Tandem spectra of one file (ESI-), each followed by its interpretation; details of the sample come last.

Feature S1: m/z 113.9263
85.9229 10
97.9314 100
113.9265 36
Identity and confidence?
Likely inorganic or metal-containing ion. A better scan would help confirm this. Confidence 0.78. Eluted at 430 s. Energy setting: 57.

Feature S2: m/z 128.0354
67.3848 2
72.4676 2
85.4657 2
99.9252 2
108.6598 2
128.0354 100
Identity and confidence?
Ion formula C5H6NO3-; adduct and structure open. A better scan would help confirm this. Eluted at 429 s. Energy setting: 57.

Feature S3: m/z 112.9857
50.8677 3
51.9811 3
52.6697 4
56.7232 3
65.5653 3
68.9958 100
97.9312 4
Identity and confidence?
Likely Trifluoroacetic acid, O=C(O)C(F)(F)F (C2HF3O2, [M-H]-). Likely class: Carboxylic acids and derivatives. Confidence 0.76. Eluted at 435 s. Energy setting: 57.
Structure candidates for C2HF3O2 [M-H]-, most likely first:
- Trifluoroacetic acid, O=C(O)C(F)(F)F 0.76
- not listed 0.24
Assigned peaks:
- 68.9958 CF3- loss of CO2

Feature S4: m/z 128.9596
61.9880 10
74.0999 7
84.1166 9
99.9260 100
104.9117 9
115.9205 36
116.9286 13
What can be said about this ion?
Likely inorganic or metal-containing ion. Confidence 0.80. Eluted at 427 s. Energy setting: 57.

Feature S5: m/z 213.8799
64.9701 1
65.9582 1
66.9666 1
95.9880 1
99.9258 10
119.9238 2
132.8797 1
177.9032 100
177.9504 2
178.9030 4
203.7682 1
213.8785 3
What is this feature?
Likely inorganic or metal-containing ion. Confidence 0.80. Eluted at 431 s. Energy setting: 57.

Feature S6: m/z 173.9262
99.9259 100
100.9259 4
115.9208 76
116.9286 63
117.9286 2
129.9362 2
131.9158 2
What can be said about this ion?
Likely metal adduct ion. Confidence 0.86. Eluted at 429 s. Energy setting: 57.

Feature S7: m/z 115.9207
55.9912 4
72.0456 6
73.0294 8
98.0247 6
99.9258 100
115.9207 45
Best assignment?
No formula scored well. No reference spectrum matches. Eluted at 436 s. Energy setting: 57.

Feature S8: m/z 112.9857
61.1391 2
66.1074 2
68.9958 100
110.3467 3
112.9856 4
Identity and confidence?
Likely Trifluoroacetic acid, O=C(O)C(F)(F)F (C2HF3O2, [M-H]-). A better scan would help confirm this. Confidence 0.76. Eluted at 430 s. Energy setting: 57.
Structure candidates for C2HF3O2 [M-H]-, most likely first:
- Trifluoroacetic acid, O=C(O)C(F)(F)F 0.76
- not listed 0.24
Assigned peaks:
- 112.9856 C2F3O2- (precursor)
- 68.9958 CF3- loss of CO2

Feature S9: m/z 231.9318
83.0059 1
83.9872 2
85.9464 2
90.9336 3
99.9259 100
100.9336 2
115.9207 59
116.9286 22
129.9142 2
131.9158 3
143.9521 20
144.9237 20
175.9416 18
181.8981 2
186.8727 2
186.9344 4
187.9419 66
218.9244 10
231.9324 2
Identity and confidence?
Likely inorganic or metal-containing ion. Confidence 0.80. Eluted at 428 s. Energy setting: 57.

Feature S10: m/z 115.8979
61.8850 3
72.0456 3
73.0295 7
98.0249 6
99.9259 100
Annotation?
No formula scored well. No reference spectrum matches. The spectrum may be mixed. Eluted at 436 s. Energy setting: 57.

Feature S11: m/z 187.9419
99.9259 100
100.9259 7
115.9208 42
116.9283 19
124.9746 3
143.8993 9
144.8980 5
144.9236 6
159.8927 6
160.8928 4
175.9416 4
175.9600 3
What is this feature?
Likely inorganic or metal-containing ion. Confidence 0.80. Eluted at 427 s. Energy setting: 57.

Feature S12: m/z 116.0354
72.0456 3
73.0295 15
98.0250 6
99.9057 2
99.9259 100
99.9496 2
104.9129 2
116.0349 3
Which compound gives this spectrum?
Ion formula C4H6NO3-; adduct and structure open. Much of the strong signal is not assigned to this ion. The spectrum may be mixed. Eluted at 434 s. Energy setting: 57.

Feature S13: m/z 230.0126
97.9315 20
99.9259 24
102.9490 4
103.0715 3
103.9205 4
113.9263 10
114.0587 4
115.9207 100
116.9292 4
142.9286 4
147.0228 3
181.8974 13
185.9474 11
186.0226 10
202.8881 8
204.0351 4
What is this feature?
Likely inorganic or metal-containing ion. Confidence 0.80. Eluted at 428 s. Energy setting: 57.

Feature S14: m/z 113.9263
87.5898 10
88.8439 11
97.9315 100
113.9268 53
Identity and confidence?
Likely inorganic or metal-containing ion. A better scan would help confirm this. Confidence 0.78. Eluted at 435 s. Energy setting: 57.

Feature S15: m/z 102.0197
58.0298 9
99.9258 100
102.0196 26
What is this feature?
Tentative composition C3H4NO3-. The spectrum may be mixed. Eluted at 434 s. Energy setting: 57.

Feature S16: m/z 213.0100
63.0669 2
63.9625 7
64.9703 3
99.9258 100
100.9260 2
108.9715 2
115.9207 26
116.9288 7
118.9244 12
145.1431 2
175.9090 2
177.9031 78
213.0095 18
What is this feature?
Likely inorganic or metal-containing ion. Confidence 0.80. Eluted at 429 s. Energy setting: 57.

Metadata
Species named by the depositors: Eggerthella lenta
Acquired on: Thermo Q Exactive HF hybrid Orbitrap
This injection: chromatography: HILIC; ACQUITY UPLC BEH Amide (150 x 2.1mm,1.7um); time: 44; strain: c
Title: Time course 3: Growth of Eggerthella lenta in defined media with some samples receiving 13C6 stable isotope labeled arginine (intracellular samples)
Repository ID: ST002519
